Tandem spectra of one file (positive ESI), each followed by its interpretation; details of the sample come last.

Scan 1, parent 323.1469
107.0856:3 C8H11+;
119.0856:4 C9H11+;
123.0416:4 C5H8NaO2+;
123.0804:3;
159.1168:5 C12H15+;
171.1170:3 C13H15+;
203.1066:4 C13H15O2+;
209.0797:3;
217.1222:3 C14H17O2+;
231.1014:3 C14H15O3+ loss of CH9NaO3;
235.1305:7 C12H20NaO3+ loss of C3H4O3;
245.1534:9;
251.1255:5 C12H20NaO4+ loss of C3H4O2;
263.1654:8;
265.1044:11 C12H18NaO5+ loss of C3H6O;
291.1589:4;
305.1741:4;
323.1472:100 precursor
ID: Best ion formula, uncertain: C15H24NaO6+. Eluted at 9.3 min.

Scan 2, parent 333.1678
107.0853:8 C8H11+;
119.0857:9 C9H11+;
121.1013:9 C9H13+;
145.1011:8 C11H13+;
159.1171:10 C12H15+;
171.1166:8 C13H15+;
173.1318:8 C13H17+;
185.1324:8 C14H17+;
213.1277:9 C15H17O+;
241.1221:7 C16H17O2+ loss of CH9NaO3;
255.1386:10 C17H19O2+ loss of H7NaO3;
273.1484:15 C17H21O3+ loss of H5NaO2;
273.1797:11;
297.1848:8;
301.1435:15;
315.1586:10;
315.1953:17;
333.1673:100 precursor
ID: Ion C17H26NaO5+, likely [M+Na]+ of C17H26O5; structure open. This ion alone may not settle the call. Eluted at 9.3 min.

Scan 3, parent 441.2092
97.0647:9 C6H9O+;
99.0440:10 C5H7O2+;
109.0646:9 C7H9O+;
121.0631:12 C6H10NaO+;
123.0417:100 C5H8NaO2+;
123.0804:11;
137.0575:25 C6H10NaO2+;
165.0524:10 C7H10NaO3+;
177.0891:9 C9H14NaO2+;
179.0679:16 C8H12NaO3+;
181.0843:12 C8H14NaO3+;
193.0839:11 C9H14NaO3+;
195.1001:10 C9H16NaO3+;
197.0782:12 C8H14NaO4+;
237.1102:31 C11H18NaO4+;
251.1257:31 C12H20NaO4+;
253.1048:10 C11H18NaO5+;
311.1475:28 C14H24NaO6+
ID: Ion C20H34NaO9+, likely [M+Na]+ of C20H34O9; structure open. Eluted at 9.3 min.

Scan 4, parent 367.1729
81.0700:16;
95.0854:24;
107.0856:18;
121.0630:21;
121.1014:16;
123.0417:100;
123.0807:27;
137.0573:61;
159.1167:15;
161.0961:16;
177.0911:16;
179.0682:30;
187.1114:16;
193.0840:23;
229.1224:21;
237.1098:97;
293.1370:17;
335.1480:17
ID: Ranked ion formulas (unconfirmed): C17H28NaO7+ (score 0.26, explains 88%). Fragments with one fitting formula: 159.1167 C12H15+, 121.1014 C9H13+, 107.0856 C8H11+, 95.0854 C7H11+, 81.0700 C6H9+. Eluted at 9.3 min.

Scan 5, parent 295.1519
90.9767:45;
95.0854:16 C7H11+;
99.0441:15 C5H7O2+;
119.0857:15 C9H11+;
123.0417:42 C5H8NaO2+;
123.0804:32;
158.9642:21;
179.0679:35 C8H12NaO3+;
189.0911:21 C12H13O2+;
195.0993:36 C9H16NaO3+;
203.1071:17 C13H15O2+ loss of CH9NaO3;
221.1165:30 C13H17O3+ loss of CH7NaO2;
235.1700:18;
237.1098:100 C11H18NaO4+ loss of C3H6O;
250.2168:17;
263.1062:27;
277.1820:16;
295.1522:97 precursor
ID: Best ion formula, uncertain: C14H24NaO5+. Eluted at 9.5 min.

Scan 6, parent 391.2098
95.0854:5 C7H11+;
109.0649:7 C7H9O+;
119.0856:5 C9H11+;
123.0803:7;
133.1013:6 C10H13+;
145.1014:5 C11H13+;
149.0235:100 C8H5O3+;
167.0339:9 C8H7O4+;
253.1232:6;
271.1328:5 C17H19O3+;
295.1685:5 C20H23O2+ loss of C2H8O4;
313.1421:5;
331.1548:5 C19H23O5+ loss of C3H8O;
355.1891:5;
359.1466:7;
359.1867:6 C21H27O5+ loss of CH4O;
373.2003:7 C22H29O5+ loss of H2O;
391.2106:40 precursor
ID: Ion C22H31O6+, likely [M+H]+ of C22H30O6; structure open. Eluted at 9.1 min.

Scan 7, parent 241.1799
81.0701:26 C6H9+;
93.0699:18 C7H9+;
95.0855:30 C7H11+;
97.0649:23 C6H9O+;
105.0699:20 C8H9+;
107.0856:20 C8H11+;
109.1013:13 C8H13+;
119.0855:12 C9H11+;
121.1012:36 C9H13+;
131.0855:29 C10H11+;
135.1167:12 C10H15+;
145.1011:22 C11H13+ loss of C3H12O3;
147.1168:72 C11H15+ loss of C3H10O3;
187.1481:70 C14H19+ loss of 3 H2O;
200.2375:13;
205.1589:17 C14H21O+ loss of 2 H2O;
223.1693:100 C14H23O2+ loss of H2O;
241.1804:16 precursor
ID: A weak lead: FA 14:2;O, C14H24O3, [M+H]+. Eluted at 9.1 min.

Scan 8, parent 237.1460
89.0598:37;
90.0631:13;
107.0704:47 C4H11O3+;
107.0854:19 C8H11+;
108.0734:19;
121.1012:22 C9H13+;
123.0804:13;
135.0802:12 C9H11O+;
135.1165:12 C10H15+;
137.0961:25 C9H13O+;
159.1172:20 C12H15+ loss of H7NaO3;
177.1270:22 C12H17O+ loss of H5NaO2;
179.0692:14;
179.1067:36;
205.1230:16;
219.1386:17;
219.1740:16;
237.1471:100 precursor
ID: Ion C12H22NaO3+, likely [M+Na]+ of C12H22O3; structure open. This ion alone may not settle the call. Eluted at 9.4 min.

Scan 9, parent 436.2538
81.0702:14 C6H9+;
85.0649:14 C5H9O+;
95.0855:21 C7H11+;
97.0648:77 C6H9O+;
99.0441:100 C5H7O2+;
101.0598:25 C5H9O2+;
107.0855:15 C8H11+;
109.0648:18 C7H9O+;
109.1012:15 C8H13+;
111.0806:17 C7H11O+;
113.0599:43 C6H9O2+;
115.0755:16 C6H11O2+;
119.0857:14 C9H11+;
123.0804:35;
157.0861:14 C8H13O3+;
387.1816:19;
401.1935:19;
419.2079:18
ID: Ion C20H38NO9+, likely [M+NH4]+ of C20H34O9; structure open. Eluted at 9.3 min.

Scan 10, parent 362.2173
81.0700:13 C6H9+;
85.0649:24 C5H9O+;
93.0698:14 C7H9+;
95.0493:19 C6H7O+;
95.0855:22 C7H11+;
97.0649:91 C6H9O+;
99.0441:100 C5H7O2+;
101.0597:39 C5H9O2+;
109.0648:17 C7H9O+;
109.1015:15 C8H13+;
111.0806:36 C7H11O+;
113.0598:59 C6H9O2+;
115.0752:18 C6H11O2+;
123.0805:30;
131.0701:16 C6H11O3+;
137.0960:15 C9H13O+;
157.0859:16 C8H13O3+;
345.1691:13
ID: Ion C17H32NO7+, likely [M+NH4]+ of C17H28O7; structure open. Eluted at 9.4 min.

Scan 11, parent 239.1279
89.0597:2;
109.0650:4;
115.0390:4 C5H7O3+;
123.0805:6;
137.0961:4 C9H13O+;
147.0806:2;
165.0912:100 C10H13O2+ loss of C3H6O2;
179.1066:3;
183.1021:3;
207.1017:11 C12H15O3+ loss of CH4O;
239.1273:14 precursor
ID: Ion C13H19O4+, likely [M+H]+ of C13H18O4; structure open. Eluted at 9.2 min.

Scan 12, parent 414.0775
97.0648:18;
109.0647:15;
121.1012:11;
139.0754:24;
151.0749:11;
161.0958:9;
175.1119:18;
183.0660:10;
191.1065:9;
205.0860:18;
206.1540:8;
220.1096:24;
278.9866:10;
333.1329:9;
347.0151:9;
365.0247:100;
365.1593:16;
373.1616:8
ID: Ranked ion formulas (unconfirmed): C18H21ClNO6S+ (score 0.17, explains 87%). Fragments with one fitting formula: 161.0958 C11H13O+, 121.1012 C9H13+, 109.0647 C7H9O+, 97.0648 C6H9O+. Eluted at 9.1 min.

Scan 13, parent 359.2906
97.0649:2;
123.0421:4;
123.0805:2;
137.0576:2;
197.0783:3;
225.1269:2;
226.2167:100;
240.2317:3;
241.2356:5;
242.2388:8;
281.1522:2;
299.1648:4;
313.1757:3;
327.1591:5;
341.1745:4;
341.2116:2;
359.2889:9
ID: Ranked ion formulas (unconfirmed): C19H39N2O4+ (score 0.21, explains 38%). Eluted at 9.1 min.

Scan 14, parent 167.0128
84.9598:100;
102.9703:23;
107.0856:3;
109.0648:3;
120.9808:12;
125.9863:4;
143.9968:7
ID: Reads as inorganic or metal-containing ion. Eluted at 9.1 min.

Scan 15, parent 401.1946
95.0857:5 C7H11+;
97.0648:5 C6H9O+;
99.0440:5 C5H7O2+;
107.0854:6 C8H11+;
123.0415:22 C5H8NaO2+;
123.0803:7;
137.0574:13 C6H10NaO2+;
137.0959:5 C9H13O+;
179.0680:6 C8H12NaO3+;
185.0956:5 C13H13O+;
197.0786:12 C8H14NaO4+;
199.1116:6 C14H15O+;
217.1231:5 C14H17O2+;
227.1074:5 C15H15O2+;
245.1170:6 C15H17O3+;
369.1699:5;
383.1838:6 C21H28NaO5+ loss of H2O;
401.1940:100 precursor
ID: Ion C21H30NaO6+, likely [M+Na]+ of C21H30O6; structure open. Eluted at 9.2 min.

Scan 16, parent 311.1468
111.0442:4 C6H7O2+;
123.0417:4;
123.0805:3;
153.0546:9 C8H9O3+;
181.0498:5;
181.0839:2;
181.1223:4;
191.1066:6 C12H15O2+;
209.1173:100 C12H17O3+;
219.1016:2;
237.1121:85 C13H17O4+ loss of CH7NaO2;
255.1229:13 C13H19O5+ loss of CH5NaO;
293.1759:7
ID: Best ion formula, uncertain: C14H24NaO6+. Eluted at 9.2 min.

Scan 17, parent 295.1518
79.0545:6 C6H7+;
90.9767:14;
105.0699:13 C8H9+;
107.0856:29 C8H11+;
109.0649:11 C7H9O+;
109.1011:6 C8H13+;
121.1014:12 C9H13+;
123.0418:15 C5H8NaO2+;
123.0806:10;
131.0856:25 C10H11+;
149.0963:21 C10H13O+;
167.1069:8 C10H15O2+;
179.0681:11 C8H12NaO3+;
195.0997:11 C9H16NaO3+;
207.0992:7 C10H16NaO3+ loss of C4H8O2;
237.1101:31 C11H18NaO4+ loss of C3H6O;
277.1804:6;
295.1519:100 precursor
ID: Ion C14H24NaO5+, likely [M+Na]+ of C14H24O5; structure open. A better scan would help confirm this. Eluted at 9.2 min.

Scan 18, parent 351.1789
109.1013:12 C8H13+;
119.0856:11 C9H11+;
123.0416:14 C5H8NaO2+;
123.0806:14;
161.0958:10 C11H13O+;
171.1167:12 C13H15+;
179.0682:10 C8H12NaO3+;
235.0945:16 C11H16NaO4+;
241.1225:11 C16H17O2+;
259.1328:15 C16H19O3+ loss of CH9NaO3;
273.1487:14 C17H21O3+ loss of H7NaO3;
291.1578:15 C15H24NaO4+ loss of C2H4O2;
293.1365:53 C14H22NaO5+ loss of C3H6O;
301.1437:11;
319.1529:18 C16H24NaO5+ loss of CH4O;
333.1688:16;
333.2062:12;
351.1778:100 precursor
ID: Best ion formula, uncertain: C17H28NaO6+. A better scan would help confirm this. Eluted at 9.2 min.
Chance of each structure for C17H28O6 [M+Na]+: Cyclohexane-1,2-dicarboxylic mono carboxyisooctyl ester, CC(CCCOC(=O)C1CCCCC1C(=O)O)CCCC(=O)O: 0.15; other: 0.85

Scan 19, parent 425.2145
97.0649:28 C6H9O+;
109.0648:20 C7H9O+;
111.0804:19 C7H11O+;
123.0415:100 C5H8NaO2+;
123.0804:22;
125.0596:18 C7H9O2+;
131.0853:20 C10H11+;
137.0579:49 C6H10NaO2+;
177.0895:29 C9H14NaO2+;
179.0683:32 C8H12NaO3+;
179.1060:24 C11H15O2+;
181.0844:36 C8H14NaO3+;
193.0844:27 C9H14NaO3+;
195.0996:17 C9H16NaO3+;
227.1073:18 C15H15O2+;
237.1099:99 C11H18NaO4+;
295.1521:25 C14H24NaO5+;
297.1479:18 C19H21O3+
ID: Best ion formula, uncertain: C20H34NaO8+. Eluted at 9.4 min.

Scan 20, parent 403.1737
93.0700:5 C7H9+;
95.0854:5 C7H11+;
97.0649:10 C6H9O+;
105.0700:6 C8H9+;
107.0856:6 C8H11+;
109.0648:8 C7H9O+;
119.0858:9 C9H11+;
121.1012:6 C9H13+;
123.0420:7 C5H8NaO2+;
123.0806:7;
149.0961:6 C10H13O+;
159.1170:7 C12H15+;
203.1064:6 C13H15O2+;
371.1463:7 C19H24NaO6+ loss of CH4O;
371.1854:7;
385.1597:6;
385.2019:10;
403.1722:100 precursor
ID: Best ion formula, uncertain: C20H28NaO7+. This ion alone may not settle the call. Eluted at 9.0 min.

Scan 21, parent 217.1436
80.9480:44;
83.0857:19 C6H11+;
90.9767:15;
93.0698:8 C7H9+;
97.1013:68 C7H13+;
107.0856:35 C8H11+;
125.0961:100 C8H13O+ loss of C3H8O3;
135.0806:22 C9H11O+ loss of C2H10O3;
143.0854:9;
153.0913:17 C9H13O2+ loss of C2H8O2;
157.1014:30;
157.1225:9 C9H17O2+ loss of C2H4O2;
171.1166:29;
175.1120:17;
189.0908:9;
189.1270:13;
199.1122:15;
203.1279:53 C10H19O4+ loss of CH2
ID: Ion C11H21O4+, likely [M+H]+ of C11H20O4; structure open. Eluted at 9.3 min.
Chance of each structure for C11H20O4 [M+H]+: Dimethyl azelate, COC(=O)CCCCCCCC(=O)OC: 0.17; 10-Methoxy-10-oxodecanoic acid, COC(=O)CCCCCCCCC(=O)O: 0.05; Undecanedioic acid, O=C(O)CCCCCCCCCC(=O)O: 0.05; other: 0.73

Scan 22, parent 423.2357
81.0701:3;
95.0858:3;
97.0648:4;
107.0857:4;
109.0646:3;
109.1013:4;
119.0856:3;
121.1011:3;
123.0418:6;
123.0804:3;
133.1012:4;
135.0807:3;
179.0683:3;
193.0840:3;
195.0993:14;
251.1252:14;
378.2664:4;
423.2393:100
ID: Ranked ion formulas (unconfirmed): C21H36NaO7+ (score 0.12, explains 91%). Fragments with one fitting formula: 135.0807 C9H11O+, 133.1012 C10H13+, 121.1011 C9H13+, 119.0856 C9H11+, 109.1013 C8H13+, 109.0646 C7H9O+, 107.0857 C8H11+, 97.0648 C6H9O+, 95.0858 C7H11+, 81.0701 C6H9+. Eluted at 9.4 min.

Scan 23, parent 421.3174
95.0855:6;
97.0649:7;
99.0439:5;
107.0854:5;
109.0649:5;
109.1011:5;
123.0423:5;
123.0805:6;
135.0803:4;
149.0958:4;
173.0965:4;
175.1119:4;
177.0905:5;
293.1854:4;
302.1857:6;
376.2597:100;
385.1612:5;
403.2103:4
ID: Ranked ion formulas (unconfirmed): C23H41N4O3+ (score 0.52, explains 83%). The first would be C23H40N4O3 as [M+H]+. Under C23H41N4O3+: fragments: 376.2597 C21H34N3O3+, 293.1854 C16H25N2O3+, 177.0905 C11H13O2+, 175.1119 C12H15O+, 173.0965 C12H13O+, 149.0958 C10H13O+, 135.0803 C9H11O+, 109.1011 C8H13+, 109.0649 C7H9O+, 107.0854 C8H11+, 99.0439 C5H7O2+, 97.0649 C6H9O+, 95.0855 C7H11+. Neutral losses: C2H7N to 376.2597. Eluted at 9.5 min.

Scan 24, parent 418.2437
97.0649:43 C6H9O+;
99.0443:33 C5H7O2+;
109.0650:26 C7H9O+;
109.1013:30 C8H13+;
123.0805:40;
185.0962:40 C13H13O+;
199.1117:41 C14H15O+;
217.1224:37 C14H17O2+;
227.1071:63 C15H15O2+;
245.1174:64;
259.1328:75;
277.1433:100;
287.1282:31 C17H19O4+;
291.1589:27 C17H23O4+;
293.1746:39 C17H25O4+;
305.1374:35;
309.1698:63 C17H25O5+;
337.1652:89 C18H25O6+ loss of C2H11NO2
ID: Ion C20H36NO8+, likely [M+NH4]+ of C20H32O8; structure open. Eluted at 9.2 min.

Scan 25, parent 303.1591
97.0648:12 C6H9O+;
107.0854:12 C8H11+;
119.0856:10 C9H11+;
151.0753:10 C9H11O2+;
157.1012:12 C12H13+;
171.1163:11 C13H15+;
173.0963:10 C12H13O+;
197.1324:13 C15H17+;
215.1061:10 C14H15O2+ loss of C4H8O2;
225.1277:13 C16H17O+ loss of C2H6O3;
226.1802:51;
239.1436:14 C17H19O+ loss of CH2O2 + H2O;
243.1389:19 C16H19O2+ loss of C2H4O2;
257.1537:29 C17H21O2+ loss of CH2O2;
271.1331:10 C17H19O3+ loss of CH4O;
285.1483:28 C18H21O3+ loss of H2O;
285.1843:13;
303.1577:100 precursor
ID: Composition C18H23O4+; not identified further. Eluted at 9.1 min.

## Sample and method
Source given for the study: environmental samples
Acquired on: Q Exactive
Extract: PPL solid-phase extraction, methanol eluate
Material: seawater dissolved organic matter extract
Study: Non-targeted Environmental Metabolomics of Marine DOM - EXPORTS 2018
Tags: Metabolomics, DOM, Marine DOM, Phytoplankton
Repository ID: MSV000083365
